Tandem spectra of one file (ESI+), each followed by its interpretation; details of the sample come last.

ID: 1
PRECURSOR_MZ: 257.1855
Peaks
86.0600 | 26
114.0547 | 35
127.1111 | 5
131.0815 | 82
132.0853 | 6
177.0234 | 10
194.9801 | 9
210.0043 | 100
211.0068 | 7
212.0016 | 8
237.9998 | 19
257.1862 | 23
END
Best ion formula, uncertain: C13H25N2O3+. Eluted at 5.6 min.
Annotated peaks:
86.0600 C4H8NO+
114.0547 C5H8NO2+
127.1111 C8H15O+
131.0815 C5H11N2O2+
257.1862 C13H25N2O3+ precursor

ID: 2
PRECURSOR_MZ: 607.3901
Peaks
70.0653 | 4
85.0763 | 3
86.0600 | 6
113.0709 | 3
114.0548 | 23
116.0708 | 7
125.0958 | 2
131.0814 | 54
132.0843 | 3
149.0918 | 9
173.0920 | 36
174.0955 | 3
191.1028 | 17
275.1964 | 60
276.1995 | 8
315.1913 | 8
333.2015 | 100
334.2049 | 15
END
Best ion formula, uncertain: C28H55N4O10+. Eluted at 5.6 min.
Annotated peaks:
86.0600 C4H8NO+
114.0548 C5H8NO2+
116.0708 C5H10NO2+
131.0814 C5H11N2O2+
149.0918 C5H13N2O3+
173.0920 C7H13N2O3+
191.1028 C7H15N2O4+
275.1964 C13H27N2O4+
315.1913 C15H27N2O5+
333.2015 C15H29N2O6+

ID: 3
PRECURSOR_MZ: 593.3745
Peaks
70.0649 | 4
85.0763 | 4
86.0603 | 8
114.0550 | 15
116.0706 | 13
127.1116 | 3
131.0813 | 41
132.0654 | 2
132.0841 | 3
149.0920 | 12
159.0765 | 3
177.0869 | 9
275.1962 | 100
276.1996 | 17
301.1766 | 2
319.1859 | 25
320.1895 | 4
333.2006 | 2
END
Low-mass fragments fit 149.0920 C5H13N2O3+, 131.0813 C5H11N2O2+, 116.0706 C5H10NO2+, 114.0550 C5H8NO2+, 86.0603 C4H8NO+. Eluted at 5.6 min.

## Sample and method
Sample origin: Burkholderia cenocepacia
MS platform: impact II
Preparation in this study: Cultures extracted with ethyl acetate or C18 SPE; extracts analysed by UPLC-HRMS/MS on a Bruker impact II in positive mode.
Strain: K56-2
Method: positive mode, impact II
Extract: C18 SPE
Genotype: hmgA mutant (pyomelanin-producing)
Medium: M9 minimal medium
Study: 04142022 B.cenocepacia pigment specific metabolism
